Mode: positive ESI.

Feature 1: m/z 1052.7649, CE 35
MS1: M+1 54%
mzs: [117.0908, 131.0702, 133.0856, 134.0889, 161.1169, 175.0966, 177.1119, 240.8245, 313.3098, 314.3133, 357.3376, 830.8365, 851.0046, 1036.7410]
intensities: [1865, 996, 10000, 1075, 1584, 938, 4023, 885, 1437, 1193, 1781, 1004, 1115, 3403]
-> Fragments with one fitting formula: 161.1169 C8H17O3+, 131.0702 C6H11O3+, 117.0908 C6H13O2+. Formula: undetermined. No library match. RT 2.7 min.

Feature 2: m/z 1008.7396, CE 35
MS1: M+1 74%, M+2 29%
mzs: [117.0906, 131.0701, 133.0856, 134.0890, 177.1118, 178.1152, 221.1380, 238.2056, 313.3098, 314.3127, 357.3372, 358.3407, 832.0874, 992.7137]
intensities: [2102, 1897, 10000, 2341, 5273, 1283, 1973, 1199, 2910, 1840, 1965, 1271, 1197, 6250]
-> Fragments with one fitting formula: 131.0701 C6H11O3+, 117.0906 C6H13O2+. Formula: undetermined. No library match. RT 2.8 min.

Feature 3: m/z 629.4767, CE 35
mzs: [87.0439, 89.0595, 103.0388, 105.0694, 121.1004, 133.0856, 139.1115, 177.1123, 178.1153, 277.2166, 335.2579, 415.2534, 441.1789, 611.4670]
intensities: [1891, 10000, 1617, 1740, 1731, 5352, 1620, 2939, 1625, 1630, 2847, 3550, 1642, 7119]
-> Precursor loses H2O to 611.4670. Tentative composition C39H65O6+. The spectrum may be mixed. RT 2.8 min.

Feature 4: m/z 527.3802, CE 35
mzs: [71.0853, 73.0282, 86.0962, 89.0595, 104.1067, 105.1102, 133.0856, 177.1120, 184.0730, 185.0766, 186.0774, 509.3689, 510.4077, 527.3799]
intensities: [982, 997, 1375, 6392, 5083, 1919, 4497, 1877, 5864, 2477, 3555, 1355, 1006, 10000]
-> Fragments with one fitting formula: 104.1067 C5H14NO+, 89.0595 C4H9O2+, 86.0962 C5H12N+. Possible markers: 104.1067 (choline), 89.0595 (polyethylene glycol unit). Ranked ion formulas (unconfirmed): C25H56N2O7P+ (score 0.20, explains 78%). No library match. The spectrum may be mixed. RT 2.8 min.

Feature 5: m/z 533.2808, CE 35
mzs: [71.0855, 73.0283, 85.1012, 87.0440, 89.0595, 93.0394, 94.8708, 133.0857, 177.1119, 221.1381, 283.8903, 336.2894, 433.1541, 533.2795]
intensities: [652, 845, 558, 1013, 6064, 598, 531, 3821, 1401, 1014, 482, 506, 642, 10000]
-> C35H37N2O3+; most likely C35H36N2O3 as [M+H]+. No structure assigned. Class: Benzopyrans. This scan alone may not settle the call. RT 2.8 min.
Structure candidates for C35H36N2O3 [M+H]+, most likely first: 2-Anilino-3-methyl-6-(dibutylamino)fluoran, CCCCN(CCCC)c1ccc2c(c1)Oc1cc(C)c(Nc3ccccc3)cc1C21OC(=O)c2ccccc21, p=0.22; CCCCCCN(CC)c1ccc2c(c1)Oc1cc(C)c(Nc3ccccc3)cc1C21OC(=O)c2ccccc21, p=0.08; CCCCN(CCCC)c1ccc2c(c1)Oc1cc(Nc3ccccc3)c(C)cc1C21OC(=O)c2ccccc21, p=0.03; CCCCN(CCCC)c1ccc2c(c1)C1(OC(=O)c3ccccc31)c1cc(Nc3ccccc3)c(C)cc1O2, p=0.03; none of these, p=0.64

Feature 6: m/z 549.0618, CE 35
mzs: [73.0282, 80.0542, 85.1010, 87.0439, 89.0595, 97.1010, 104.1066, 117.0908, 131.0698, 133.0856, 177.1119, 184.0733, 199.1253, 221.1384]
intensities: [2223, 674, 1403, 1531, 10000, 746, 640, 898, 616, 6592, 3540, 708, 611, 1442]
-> Fragments with one fitting formula: 89.0595 C4H9O2+, 87.0439 C4H7O2+, 73.0282 C3H5O2+. Possible markers: 89.0595 (polyethylene glycol unit). Ranked ion formulas (unconfirmed): C14H23N4O15P2+ (score 0.37, explains 85%). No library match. The spectrum may be mixed. RT 2.8 min.

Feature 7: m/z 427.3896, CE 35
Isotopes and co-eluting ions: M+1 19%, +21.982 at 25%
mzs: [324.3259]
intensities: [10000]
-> [M+H]+ of C25H50N2O3; a weak lead is carboxymethyl-dimethyl-[3-(octadecanoylamino)propyl]azanium, CCCCCCCCCCCCCCCCCC(=O)NCCC[N+](C)(C)CC(=O)[O-] or something close to it. Class: Carboxylic acids and derivatives. RT 2.8 min.
Structure candidates for C25H50N2O3 [M+H]+, most likely first: carboxymethyl-dimethyl-[3-(octadecanoylamino)propyl]azanium, CCCCCCCCCCCCCCCCCC(=O)NCCC[N+](C)(C)CC(=O)[O-], p=0.54; CC(C)CCCCCCCCCCCCCCC(=O)NCCC[N+](C)(C)CC(=O)[O-], p=0.03; none of these, p=0.43

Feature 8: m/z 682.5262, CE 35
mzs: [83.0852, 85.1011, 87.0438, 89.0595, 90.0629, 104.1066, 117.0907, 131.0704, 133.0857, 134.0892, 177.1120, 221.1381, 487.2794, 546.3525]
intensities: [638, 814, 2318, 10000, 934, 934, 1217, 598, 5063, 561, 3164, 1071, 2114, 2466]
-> Fragments with one fitting formula: 117.0907 C6H13O2+, 89.0595 C4H9O2+, 87.0438 C4H7O2+. Possible markers: 89.0595 (polyethylene glycol unit). Ranked ion formulas (unconfirmed): C39H72NO8+ (score 0.21, explains 68%). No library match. RT 2.8 min.

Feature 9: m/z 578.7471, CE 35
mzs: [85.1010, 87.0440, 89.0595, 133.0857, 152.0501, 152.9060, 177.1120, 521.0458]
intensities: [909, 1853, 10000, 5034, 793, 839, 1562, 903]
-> Fragments with one fitting formula: 89.0595 C4H9O2+, 87.0440 C4H7O2+, 85.1010 C6H13+. Possible markers: 89.0595 (polyethylene glycol unit). Formula: undetermined. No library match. The spectrum may be mixed. RT 2.8 min.

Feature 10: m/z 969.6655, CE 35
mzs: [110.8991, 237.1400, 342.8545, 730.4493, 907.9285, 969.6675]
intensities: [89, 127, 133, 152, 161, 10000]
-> The ion is C48H98NaO17+. Another ion of the same compound would help confirm this. RT 2.8 min.

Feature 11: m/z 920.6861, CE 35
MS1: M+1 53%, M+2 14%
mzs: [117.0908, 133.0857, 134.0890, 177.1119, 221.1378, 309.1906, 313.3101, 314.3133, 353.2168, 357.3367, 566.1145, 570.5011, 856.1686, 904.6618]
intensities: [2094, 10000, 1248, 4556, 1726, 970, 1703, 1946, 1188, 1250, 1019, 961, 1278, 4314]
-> [M+NH4]+ of C46H94O16; a weak lead is CCCCCCCCCCCCCCCCOCCOCCOCCOCCOCCOCCOCCOCCOCCOCCOCCOCCOCCOCCOCCO or something close to it. RT 2.9 min.
Structure candidates for C46H94O16 [M+NH4]+, most likely first: CCCCCCCCCCCCCCCCOCCOCCOCCOCCOCCOCCOCCOCCOCCOCCOCCOCCOCCOCCOCCO, p=0.52; none of these, p=0.48

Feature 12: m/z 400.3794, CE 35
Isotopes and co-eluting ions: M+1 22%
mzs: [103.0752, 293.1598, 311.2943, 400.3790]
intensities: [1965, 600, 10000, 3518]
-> Main product ions: 311.2943 C20H39O2+, 103.0752 C5H11O2+. [M]+ of C24H50NO3; a weak lead is 2-hydroxyethyl-dimethyl-(2-octadecanoyloxyethyl)azanium, CCCCCCCCCCCCCCCCCC(=O)OCC[N+](C)(C)CCO or something close to it. RT 2.9 min.
Structure candidates for C24H50NO3 [M]+, most likely first: 2-hydroxyethyl-dimethyl-(2-octadecanoyloxyethyl)azanium, CCCCCCCCCCCCCCCCCC(=O)OCC[N+](C)(C)CCO, p=0.40; none of these, p=0.60

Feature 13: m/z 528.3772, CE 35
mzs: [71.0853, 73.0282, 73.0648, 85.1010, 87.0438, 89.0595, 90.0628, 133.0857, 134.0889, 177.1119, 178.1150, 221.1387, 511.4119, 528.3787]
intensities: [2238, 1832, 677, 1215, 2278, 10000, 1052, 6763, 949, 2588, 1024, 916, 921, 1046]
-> Fragments with one fitting formula: 89.0595 C4H9O2+, 87.0438 C4H7O2+, 71.0853 C5H11+. Possible markers: 89.0595 (polyethylene glycol unit). Formula: undetermined. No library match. RT 2.9 min.

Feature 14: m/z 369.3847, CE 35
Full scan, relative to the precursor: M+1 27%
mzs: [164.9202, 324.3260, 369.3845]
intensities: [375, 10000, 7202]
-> Precursor loses C2H7N to 324.3260. Likely Stearamidopropyl dimethylamine, CCCCCCCCCCCCCCCCCC(=O)NCCCN(C)C or a close isomer (C23H48N2O, [M+H]+). Class: Fatty Acyls. RT 2.9 min.
Structure candidates for C23H48N2O [M+H]+, most likely first: Stearamidopropyl dimethylamine, CCCCCCCCCCCCCCCCCC(=O)NCCCN(C)C, p=0.81; none of these, p=0.19

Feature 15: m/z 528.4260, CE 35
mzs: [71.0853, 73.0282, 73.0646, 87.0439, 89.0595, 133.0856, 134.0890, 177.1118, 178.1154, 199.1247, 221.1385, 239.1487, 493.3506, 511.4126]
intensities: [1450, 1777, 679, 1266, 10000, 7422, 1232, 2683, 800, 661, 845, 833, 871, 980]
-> Ranked ion formulas (unconfirmed): C30H58NO6+ (score 0.68, explains 70%). If C30H58NO6+: assigned ions: 73.0282 C3H5O2+, 71.0853 C5H11+. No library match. The spectrum may be mixed. RT 2.9 min.

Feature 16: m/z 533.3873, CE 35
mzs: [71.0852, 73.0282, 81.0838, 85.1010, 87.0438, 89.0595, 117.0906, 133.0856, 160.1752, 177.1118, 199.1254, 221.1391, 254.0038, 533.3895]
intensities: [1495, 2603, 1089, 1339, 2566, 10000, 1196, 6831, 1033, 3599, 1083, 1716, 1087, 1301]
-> Fragments with one fitting formula: 89.0595 C4H9O2+, 87.0438 C4H7O2+, 73.0282 C3H5O2+. Possible markers: 89.0595 (polyethylene glycol unit). Formula: undetermined. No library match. The spectrum may be mixed. RT 2.9 min.

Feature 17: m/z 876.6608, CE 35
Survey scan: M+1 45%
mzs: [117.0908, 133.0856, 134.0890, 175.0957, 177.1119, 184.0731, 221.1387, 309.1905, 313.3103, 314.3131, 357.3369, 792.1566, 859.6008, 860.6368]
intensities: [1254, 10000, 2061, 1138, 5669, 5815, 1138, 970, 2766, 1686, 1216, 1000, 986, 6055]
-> Fragments with one fitting formula: 117.0908 C6H13O2+. Formula: undetermined. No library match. RT 2.9 min.

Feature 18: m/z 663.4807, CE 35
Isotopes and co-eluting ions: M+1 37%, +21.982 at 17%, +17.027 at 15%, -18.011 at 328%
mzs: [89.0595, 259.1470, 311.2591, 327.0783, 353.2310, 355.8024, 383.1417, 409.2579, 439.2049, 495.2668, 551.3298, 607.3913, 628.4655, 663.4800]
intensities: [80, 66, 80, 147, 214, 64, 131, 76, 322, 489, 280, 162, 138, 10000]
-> Tentative composition C37H68NaO8+. This spectrum alone may not be enough to confirm it. RT 2.9 min.

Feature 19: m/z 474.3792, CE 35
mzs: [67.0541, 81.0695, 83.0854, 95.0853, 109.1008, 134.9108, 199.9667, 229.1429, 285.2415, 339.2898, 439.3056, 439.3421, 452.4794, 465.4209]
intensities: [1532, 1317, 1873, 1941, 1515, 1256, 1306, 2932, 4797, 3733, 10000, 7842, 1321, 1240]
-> Precursor loses H2O + NH3 to 439.3421. Main product ions: 439.3421 C26H47O5+, 285.2415 C17H33O3+. Tentative composition C26H52NO6+. RT 2.9 min.

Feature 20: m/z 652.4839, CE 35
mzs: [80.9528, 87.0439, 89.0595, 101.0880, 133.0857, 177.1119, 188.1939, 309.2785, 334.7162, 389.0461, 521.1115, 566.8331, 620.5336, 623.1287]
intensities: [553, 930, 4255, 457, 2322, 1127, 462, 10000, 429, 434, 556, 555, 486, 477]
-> Fragments with one fitting formula: 89.0595 C4H9O2+, 87.0439 C4H7O2+. Possible markers: 89.0595 (polyethylene glycol unit). Formula: undetermined. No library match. RT 2.9 min.

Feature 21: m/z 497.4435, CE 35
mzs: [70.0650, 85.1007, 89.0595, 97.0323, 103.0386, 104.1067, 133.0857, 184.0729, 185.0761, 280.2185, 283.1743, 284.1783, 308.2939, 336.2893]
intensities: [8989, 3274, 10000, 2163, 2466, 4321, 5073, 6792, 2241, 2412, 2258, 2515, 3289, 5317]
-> Fragments with one fitting formula: 104.1067 C5H14NO+, 89.0595 C4H9O2+, 70.0650 C4H8N+. Possible markers: 104.1067 (choline), 89.0595 (polyethylene glycol unit), 70.0650 (proline immonium). Formula: undetermined. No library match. RT 2.9 min.

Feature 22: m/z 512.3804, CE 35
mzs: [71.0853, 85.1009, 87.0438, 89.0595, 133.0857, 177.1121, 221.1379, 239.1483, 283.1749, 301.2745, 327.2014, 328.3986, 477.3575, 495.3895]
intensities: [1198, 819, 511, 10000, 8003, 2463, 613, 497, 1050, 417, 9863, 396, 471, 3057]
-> Fragments with one fitting formula: 89.0595 C4H9O2+, 85.1009 C6H13+, 71.0853 C5H11+. Possible markers: 89.0595 (polyethylene glycol unit). Formula: undetermined. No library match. The spectrum may be mixed. RT 3.0 min.

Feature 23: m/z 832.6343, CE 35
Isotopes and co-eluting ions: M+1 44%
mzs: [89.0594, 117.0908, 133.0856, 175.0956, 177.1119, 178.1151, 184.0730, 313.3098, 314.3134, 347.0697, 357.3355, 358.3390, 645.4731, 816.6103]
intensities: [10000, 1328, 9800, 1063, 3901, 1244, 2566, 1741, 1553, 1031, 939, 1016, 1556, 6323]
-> Fragment formulas: 313.3098 C20H41O2+, 89.0594 C4H9O2+. [M+NH4]+ of C42H86O14; a weak lead is CCCCCCCCCCCCCCCCOCCOCCOCCOCCOCCOCCOCCOCCOCCOCCOCCOCCOCCO or something close to it. Class: Organooxygen compounds. RT 3.0 min.
Structure candidates for C42H86O14 [M+NH4]+, most likely first: CCCCCCCCCCCCCCCCOCCOCCOCCOCCOCCOCCOCCOCCOCCOCCOCCOCCOCCO, p=0.54; none of these, p=0.46

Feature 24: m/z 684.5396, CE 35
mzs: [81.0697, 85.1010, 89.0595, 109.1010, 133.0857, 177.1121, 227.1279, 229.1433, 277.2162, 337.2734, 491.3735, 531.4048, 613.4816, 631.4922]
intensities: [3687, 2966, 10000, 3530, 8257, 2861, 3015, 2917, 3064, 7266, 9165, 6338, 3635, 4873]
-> Tentative composition C39H74NO8+. The spectrum may be mixed. RT 3.0 min.

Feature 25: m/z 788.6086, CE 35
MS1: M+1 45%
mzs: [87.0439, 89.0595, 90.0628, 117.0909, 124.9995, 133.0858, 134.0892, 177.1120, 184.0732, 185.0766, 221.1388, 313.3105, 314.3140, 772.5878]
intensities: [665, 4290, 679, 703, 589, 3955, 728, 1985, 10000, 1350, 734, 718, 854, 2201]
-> Fragments with one fitting formula: 117.0909 C6H13O2+, 89.0595 C4H9O2+, 87.0439 C4H7O2+. Possible markers: 89.0595 (polyethylene glycol unit). Formula: undetermined. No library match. RT 3.0 min.

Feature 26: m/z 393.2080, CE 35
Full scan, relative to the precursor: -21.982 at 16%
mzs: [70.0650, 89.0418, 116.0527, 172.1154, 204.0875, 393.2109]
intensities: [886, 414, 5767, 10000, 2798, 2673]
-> Fragments: 204.0875 C9H18NS2+, 172.1154 C9H18NS+, 116.0527 C5H10NS+, 89.0418 C4H9S+, 70.0650 C4H8N+. C18H37N2OS3+; most likely C18H36N2OS3 as [M+H]+. No structure assigned. RT 3.0 min.
Structure candidates for C18H36N2OS3 [M+H]+, most likely first: CCCCN(CCCC)C(=O)SSC(=S)N(CCCC)CCCC (in silico), p=0.10; CCCCN(CCCC)C(=S)S(=O)C(=S)N(CCCC)CCCC (in silico), p=0.05; none of these, p=0.85

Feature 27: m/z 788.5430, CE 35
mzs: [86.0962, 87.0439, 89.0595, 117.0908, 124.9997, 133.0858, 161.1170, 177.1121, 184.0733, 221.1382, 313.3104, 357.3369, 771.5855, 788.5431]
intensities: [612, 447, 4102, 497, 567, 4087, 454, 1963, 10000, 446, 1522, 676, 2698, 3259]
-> Likely the lipid PS 36:2 (C42H78NO10P, [M+H]+). This scan alone may not settle the call. The spectrum may be mixed. RT 3.0 min.

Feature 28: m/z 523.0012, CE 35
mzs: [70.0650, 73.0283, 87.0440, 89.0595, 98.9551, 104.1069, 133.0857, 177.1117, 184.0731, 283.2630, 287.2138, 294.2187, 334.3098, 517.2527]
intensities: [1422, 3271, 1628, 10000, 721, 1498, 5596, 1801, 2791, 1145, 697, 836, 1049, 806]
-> Fragments with one fitting formula: 89.0595 C4H9O2+, 87.0440 C4H7O2+, 73.0283 C3H5O2+. Possible markers: 89.0595 (polyethylene glycol unit). Formula: undetermined. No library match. The spectrum may be mixed. RT 3.0 min.

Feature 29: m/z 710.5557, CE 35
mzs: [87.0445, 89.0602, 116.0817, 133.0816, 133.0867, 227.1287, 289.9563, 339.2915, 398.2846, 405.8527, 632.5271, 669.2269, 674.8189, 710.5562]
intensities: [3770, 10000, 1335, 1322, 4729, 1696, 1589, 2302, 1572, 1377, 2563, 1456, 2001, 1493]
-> Tentative composition C41H76NO8+. The spectrum may be mixed. RT 3.0 min.

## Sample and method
Source: Homo sapiens
Instrument: Obitrap ID-X Tribrid
Study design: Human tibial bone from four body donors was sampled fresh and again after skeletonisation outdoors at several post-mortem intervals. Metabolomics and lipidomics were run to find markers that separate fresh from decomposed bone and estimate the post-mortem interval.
Time: 2-10 days (fresh, pre-placement)
Method: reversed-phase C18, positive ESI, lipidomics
Clinical group: deceased body donor
Material: tibial bone
Decomposition stage: Fresh
Dataset: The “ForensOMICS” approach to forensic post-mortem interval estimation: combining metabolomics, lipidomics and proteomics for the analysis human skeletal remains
